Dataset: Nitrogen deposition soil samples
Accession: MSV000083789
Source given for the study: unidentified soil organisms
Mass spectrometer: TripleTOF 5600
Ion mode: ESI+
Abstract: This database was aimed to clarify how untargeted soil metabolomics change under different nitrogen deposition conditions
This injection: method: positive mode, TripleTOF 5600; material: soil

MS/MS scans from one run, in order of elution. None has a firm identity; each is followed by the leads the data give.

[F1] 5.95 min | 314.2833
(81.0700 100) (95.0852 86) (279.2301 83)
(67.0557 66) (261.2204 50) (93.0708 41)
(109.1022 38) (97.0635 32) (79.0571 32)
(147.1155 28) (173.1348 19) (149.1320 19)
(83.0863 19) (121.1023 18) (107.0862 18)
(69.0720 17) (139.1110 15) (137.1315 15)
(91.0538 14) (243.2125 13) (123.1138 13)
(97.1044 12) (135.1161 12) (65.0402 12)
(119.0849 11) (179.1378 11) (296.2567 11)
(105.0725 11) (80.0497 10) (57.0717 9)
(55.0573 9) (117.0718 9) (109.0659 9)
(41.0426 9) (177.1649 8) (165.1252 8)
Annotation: Small ions: 121.1023 C9H13+, 109.1022 C8H13+, 107.0862 C8H11+, 93.0708 C7H9+, 83.0863 C6H11+, 81.0700 C6H9+, 80.0497 C5H6N+, 67.0557 C5H7+, 65.0402 C5H5+.

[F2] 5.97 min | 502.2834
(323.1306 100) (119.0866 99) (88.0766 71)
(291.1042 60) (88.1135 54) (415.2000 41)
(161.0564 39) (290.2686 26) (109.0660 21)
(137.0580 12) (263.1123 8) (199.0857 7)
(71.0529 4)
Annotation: Small ions: 119.0866 C9H11+, 109.0660 C7H9O+, 88.1135 C5H14N+, 88.0766 C4H10NO+.

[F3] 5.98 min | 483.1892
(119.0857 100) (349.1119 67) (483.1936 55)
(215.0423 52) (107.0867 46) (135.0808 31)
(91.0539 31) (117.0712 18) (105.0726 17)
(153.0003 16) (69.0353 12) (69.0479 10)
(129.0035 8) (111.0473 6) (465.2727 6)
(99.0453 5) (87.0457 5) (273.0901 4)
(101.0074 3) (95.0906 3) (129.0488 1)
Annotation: Small ions: 119.0857 C9H11+, 107.0867 C8H11+, 99.0453 C5H7O2+.

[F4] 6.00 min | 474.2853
(119.0866 100)[C9H11+] (415.2088 42)[C24H31O6+] (60.0831 24)
(135.0810 23)[C9H11O+] (474.2839 21)[precursor] (107.0846 17)[C8H11+]
(124.9923 12) (91.0557 10)[C7H7+] (120.0904 8)
(83.0495 4)[C5H7O+] (211.1469 4) (41.0417 3)
(85.0286 3) (129.0543 2) (44.0549 2)
Annotation: Tentative composition C27H40NO6+. This scan alone may not settle the call.

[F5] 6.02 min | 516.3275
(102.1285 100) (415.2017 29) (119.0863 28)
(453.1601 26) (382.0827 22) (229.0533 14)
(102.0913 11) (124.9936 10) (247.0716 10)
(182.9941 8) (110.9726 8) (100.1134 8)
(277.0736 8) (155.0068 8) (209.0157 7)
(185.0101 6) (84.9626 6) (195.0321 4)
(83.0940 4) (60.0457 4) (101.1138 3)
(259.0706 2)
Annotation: Small ions: 119.0863 C9H11+, 102.1285 C6H16N+, 100.1134 C6H14N+.

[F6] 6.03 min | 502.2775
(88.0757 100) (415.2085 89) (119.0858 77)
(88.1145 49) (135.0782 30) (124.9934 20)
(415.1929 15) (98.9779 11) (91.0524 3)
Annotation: Small ions: 119.0858 C9H11+, 88.0757 C4H10NO+.

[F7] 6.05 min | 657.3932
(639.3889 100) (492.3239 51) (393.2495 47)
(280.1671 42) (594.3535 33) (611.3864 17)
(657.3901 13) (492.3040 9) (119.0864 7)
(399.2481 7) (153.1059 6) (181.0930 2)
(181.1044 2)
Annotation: Losses from the precursor: CH2O2 to 611.3864. Small ions: 119.0864 C9H11+.

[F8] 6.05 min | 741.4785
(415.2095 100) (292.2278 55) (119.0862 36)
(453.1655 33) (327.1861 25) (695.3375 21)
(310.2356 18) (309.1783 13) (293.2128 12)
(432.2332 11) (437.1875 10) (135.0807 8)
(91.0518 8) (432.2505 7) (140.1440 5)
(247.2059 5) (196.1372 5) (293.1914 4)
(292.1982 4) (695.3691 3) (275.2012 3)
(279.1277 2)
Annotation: Small ions: 140.1440 C9H18N+, 119.0862 C9H11+.

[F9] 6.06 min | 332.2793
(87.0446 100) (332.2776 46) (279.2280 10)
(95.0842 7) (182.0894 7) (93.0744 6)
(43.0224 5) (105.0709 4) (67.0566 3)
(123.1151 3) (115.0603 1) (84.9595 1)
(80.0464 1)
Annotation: Tentative formulas, best first: C18H38NO4+ 0.55. Assuming C18H38NO4+: fragments: 95.0842 C7H11+, 87.0446 C4H7O2+.

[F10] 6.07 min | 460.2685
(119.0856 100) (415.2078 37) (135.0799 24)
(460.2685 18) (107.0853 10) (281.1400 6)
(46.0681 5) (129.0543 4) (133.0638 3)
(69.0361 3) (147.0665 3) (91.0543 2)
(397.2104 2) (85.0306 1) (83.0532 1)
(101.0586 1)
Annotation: Small ions: 119.0856 C9H11+. Tentative formulas, best first: C26H38NO6+ 0.45.

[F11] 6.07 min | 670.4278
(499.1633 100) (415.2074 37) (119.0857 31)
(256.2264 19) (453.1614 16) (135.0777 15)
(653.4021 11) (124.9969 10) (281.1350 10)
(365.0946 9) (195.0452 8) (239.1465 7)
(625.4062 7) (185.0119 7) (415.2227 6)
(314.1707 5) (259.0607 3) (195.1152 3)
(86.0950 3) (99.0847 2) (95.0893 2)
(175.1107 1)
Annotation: Losses from the precursor: NH3 to 653.4021. Small ions: 119.0857 C9H11+.

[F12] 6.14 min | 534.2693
(193.0862 100)[C11H13O3+] (291.1033 72)[C19H15O3+] (161.0598 51)[C10H9O2+]
(163.0763 48)[C10H11O2+] (323.1273 45) (162.0652 44)
(351.1243 37) (231.0775 23) (131.0459 17)
(179.0772 13) (60.0827 12) (199.0736 7)[C13H11O2+]
(173.0863 7) (111.0416 5)
Annotation: Likely formula C28H36O9 ([M+NH4]+, ion C28H40NO9+). This scan alone may not settle the call.

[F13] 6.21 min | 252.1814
(81.0714 100)[C6H9+] (95.0848 77)[C7H11+] (73.0284 75)[C3H5O2+]
(89.0580 33) (45.0356 32) (55.0561 30)
(83.0836 28) (67.0567 23) (105.0687 21)[C8H9+]
(79.0592 20) (91.0531 19)[C7H7+] (121.0993 17)
(109.1063 16) (57.0713 11)[C4H9+] (111.0796 11)[C7H11O+]
(69.0716 8) (67.0491 8) (93.0720 7)
(79.0529 7)[C6H7+] (123.1221 6) (119.0840 6)
Annotation: Tentative composition C11H26NO5+. This scan alone may not settle the call.

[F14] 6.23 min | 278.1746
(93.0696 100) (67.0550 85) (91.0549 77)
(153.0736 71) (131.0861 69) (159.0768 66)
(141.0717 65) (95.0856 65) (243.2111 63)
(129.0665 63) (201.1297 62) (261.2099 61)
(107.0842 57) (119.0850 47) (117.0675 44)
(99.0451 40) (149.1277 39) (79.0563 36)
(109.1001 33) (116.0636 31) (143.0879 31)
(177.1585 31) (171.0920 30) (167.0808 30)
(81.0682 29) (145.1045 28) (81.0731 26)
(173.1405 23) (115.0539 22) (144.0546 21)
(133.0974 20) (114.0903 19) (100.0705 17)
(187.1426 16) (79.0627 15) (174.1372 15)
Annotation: Likely formula C16H23NO3 ([M+H]+, ion C16H24NO3+). Much of the strong signal is not assigned to this ion.

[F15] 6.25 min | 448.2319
(133.0646 100)[C9H9O+] (297.1327 27)[C15H21O6+] (279.1221 15)[C15H19O5+]
(325.0816 8) (105.0677 4) (69.0347 4)
(151.0742 4) (129.0544 3) (119.0822 3)
(107.0861 2)
Annotation: Likely formula C24H30O7 ([M+NH4]+, ion C24H34NO7+). Likely class: Benzene and substituted derivatives.

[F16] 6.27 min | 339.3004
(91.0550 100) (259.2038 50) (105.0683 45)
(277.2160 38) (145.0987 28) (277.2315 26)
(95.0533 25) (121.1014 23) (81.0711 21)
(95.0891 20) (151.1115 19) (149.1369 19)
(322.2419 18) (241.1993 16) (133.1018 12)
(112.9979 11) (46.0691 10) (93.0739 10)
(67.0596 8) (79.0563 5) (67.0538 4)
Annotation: Tentative composition C20H39N2O2+. Another ion of the same compound would help confirm this. Much of the strong signal is not assigned to this ion.
